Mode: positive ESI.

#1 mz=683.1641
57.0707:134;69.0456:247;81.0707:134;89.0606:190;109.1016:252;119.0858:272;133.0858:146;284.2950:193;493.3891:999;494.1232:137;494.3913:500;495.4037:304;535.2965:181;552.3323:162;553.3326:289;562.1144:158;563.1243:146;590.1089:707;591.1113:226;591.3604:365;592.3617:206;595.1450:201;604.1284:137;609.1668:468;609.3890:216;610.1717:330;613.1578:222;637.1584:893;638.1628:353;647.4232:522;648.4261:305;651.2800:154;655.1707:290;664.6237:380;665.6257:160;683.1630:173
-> Precursor loses CO to 655.1707, CH2O2 to 637.1584, C2H2O3 to 609.1668. Low-mass fragments fit 119.0858 C9H11+, 109.1016 C8H13+, 89.0606 C4H9O2+, 81.0707 C6H9+, 69.0456 C3H5N2+, 57.0707 C4H9+. tR 1062 s.

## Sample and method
Species: Nostoc punctiforme
MS platform: Q Exactive
Preparation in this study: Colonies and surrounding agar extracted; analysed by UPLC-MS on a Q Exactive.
Extract: colony and surrounding agar
Genotype: wild type
Strain: ATCC 29133 (PCC 73102)
Project: Nostoc punctiforme ATCC 29133
